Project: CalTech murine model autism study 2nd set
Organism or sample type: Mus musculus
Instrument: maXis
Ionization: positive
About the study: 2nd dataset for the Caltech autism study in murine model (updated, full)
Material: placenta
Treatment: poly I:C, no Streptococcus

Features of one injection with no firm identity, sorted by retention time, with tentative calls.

{"title": "F1", "precursor_mz": 332.3178, "rt_seconds": 468, "mz": [81.071, 86.059, 88.028, 88.076, 109.103, 118.087, 122.081, 122.106, 123.092, 125.098, 139.108, 149.061, 203.256, 218.171, 228.072, 270.099, 270.282, 275.144, 279.175, 284.296, 285.303, 287.282, 289.216, 294.279, 296.306, 297.305, 305.362, 332.317], "intensity": [1.2, 1.0, 0.9, 1.1, 1.0, 5.7, 4.5, 0.9, 0.9, 0.9, 0.9, 1.8, 1.4, 1.1, 0.8, 0.9, 0.9, 0.9, 1.0, 29.0, 2.5, 0.9, 1.1, 1.4, 1.0, 0.9, 1.0, 100.0], "ion": ["", "", "", "", "", "C5H12NO2+", "C4H12NO3+", "", "", "", "", "", "", "", "", "", "", "", "", "C18H38NO+ loss of CH4O2", "", "", "", "", "", "", "", "C19H42NO3+ (precursor)"]}
Annotation: Ion formula probably C19H42NO3+. This scan alone may not settle the call. Confidence 0.67.

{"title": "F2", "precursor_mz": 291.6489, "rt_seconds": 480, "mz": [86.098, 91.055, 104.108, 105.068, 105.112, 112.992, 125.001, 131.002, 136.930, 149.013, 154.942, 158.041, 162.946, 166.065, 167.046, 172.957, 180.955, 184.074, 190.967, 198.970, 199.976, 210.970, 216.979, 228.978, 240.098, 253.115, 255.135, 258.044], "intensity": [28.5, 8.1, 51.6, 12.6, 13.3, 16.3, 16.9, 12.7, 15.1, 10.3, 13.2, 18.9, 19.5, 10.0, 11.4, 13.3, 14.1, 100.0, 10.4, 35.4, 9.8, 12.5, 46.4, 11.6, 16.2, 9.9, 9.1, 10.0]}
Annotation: Fragments with one fitting formula: 91.055 C7H7+.

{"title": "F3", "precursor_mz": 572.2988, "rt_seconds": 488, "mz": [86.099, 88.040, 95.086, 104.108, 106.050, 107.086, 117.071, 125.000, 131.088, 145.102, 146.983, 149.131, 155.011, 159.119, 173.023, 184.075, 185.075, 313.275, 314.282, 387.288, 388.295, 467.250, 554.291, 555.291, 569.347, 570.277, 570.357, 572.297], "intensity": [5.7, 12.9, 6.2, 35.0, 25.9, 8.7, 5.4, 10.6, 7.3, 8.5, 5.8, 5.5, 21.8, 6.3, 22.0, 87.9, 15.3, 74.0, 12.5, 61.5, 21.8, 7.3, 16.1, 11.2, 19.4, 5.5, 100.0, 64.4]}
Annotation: Precursor loses H2O to 554.291. Fragments with one fitting formula: 145.102 C11H13+, 117.071 C9H9+, 107.086 C8H11+, 106.050 C3H8NO3+, 95.086 C7H11+, 88.040 C3H6NO2+.

{"title": "F4", "precursor_mz": 520.3423, "rt_seconds": 488, "mz": [86.095, 104.106, 118.952, 125.004, 146.981, 184.074, 185.075, 228.982, 230.985, 258.111, 313.275, 314.274, 337.272, 339.294, 431.197, 433.229, 459.252, 489.773, 498.460, 502.320, 517.384, 518.244, 518.328, 518.789, 520.343], "intensity": [4.0, 16.5, 2.1, 4.5, 5.8, 100.0, 6.8, 2.3, 2.2, 4.8, 5.8, 2.6, 2.2, 8.0, 2.9, 2.3, 10.8, 2.3, 2.3, 6.5, 3.1, 3.1, 25.8, 2.9, 96.6], "ion": ["", "", "", "", "", "C5H15NO4P+", "", "", "", "C8H21NO6P+", "C19H37O3+", "", "", "", "", "", "", "", "", "", "", "", "", "", "C26H51NO7P+ (precursor)"]}
Annotation: Likely formula C26H50NO7P ([M+H]+, ion C26H51NO7P+). Confidence 0.95.

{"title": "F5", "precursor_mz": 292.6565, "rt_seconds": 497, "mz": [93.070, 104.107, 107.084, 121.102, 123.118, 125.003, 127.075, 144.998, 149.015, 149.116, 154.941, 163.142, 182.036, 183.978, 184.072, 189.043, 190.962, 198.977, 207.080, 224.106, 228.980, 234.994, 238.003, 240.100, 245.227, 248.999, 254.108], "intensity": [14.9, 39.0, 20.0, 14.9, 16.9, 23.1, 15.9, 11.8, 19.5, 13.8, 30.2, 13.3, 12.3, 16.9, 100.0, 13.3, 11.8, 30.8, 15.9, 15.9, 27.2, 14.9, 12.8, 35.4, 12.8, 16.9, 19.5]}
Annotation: No confident match or formula.

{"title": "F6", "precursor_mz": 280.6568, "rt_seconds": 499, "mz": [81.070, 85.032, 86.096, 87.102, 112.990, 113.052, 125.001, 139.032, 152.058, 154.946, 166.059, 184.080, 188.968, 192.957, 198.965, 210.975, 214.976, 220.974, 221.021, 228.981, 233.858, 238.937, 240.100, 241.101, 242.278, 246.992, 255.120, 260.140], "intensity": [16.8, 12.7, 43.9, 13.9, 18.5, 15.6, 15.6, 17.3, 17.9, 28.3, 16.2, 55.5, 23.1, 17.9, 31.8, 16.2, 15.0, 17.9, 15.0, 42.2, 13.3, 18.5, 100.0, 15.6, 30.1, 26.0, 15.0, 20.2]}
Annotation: Likely inorganic or metal-containing ion. This scan alone may not settle the call. Confidence 0.70.

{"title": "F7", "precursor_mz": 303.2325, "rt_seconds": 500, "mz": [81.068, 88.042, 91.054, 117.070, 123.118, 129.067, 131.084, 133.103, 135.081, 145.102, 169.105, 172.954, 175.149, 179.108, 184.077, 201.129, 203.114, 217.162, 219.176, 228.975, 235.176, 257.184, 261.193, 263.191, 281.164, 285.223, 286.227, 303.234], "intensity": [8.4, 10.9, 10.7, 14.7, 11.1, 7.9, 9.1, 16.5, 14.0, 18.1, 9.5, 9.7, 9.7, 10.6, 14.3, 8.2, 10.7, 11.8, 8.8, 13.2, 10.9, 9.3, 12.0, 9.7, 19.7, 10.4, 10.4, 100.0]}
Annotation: The ion is C20H31O2+.

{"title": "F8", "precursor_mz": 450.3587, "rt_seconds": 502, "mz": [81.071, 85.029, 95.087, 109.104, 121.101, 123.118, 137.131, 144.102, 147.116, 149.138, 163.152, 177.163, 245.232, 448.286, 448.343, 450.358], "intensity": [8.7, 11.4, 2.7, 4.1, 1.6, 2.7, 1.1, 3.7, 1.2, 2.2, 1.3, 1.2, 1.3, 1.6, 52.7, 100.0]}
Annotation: Ion formula probably C27H48NO4+. This scan alone may not settle the call.
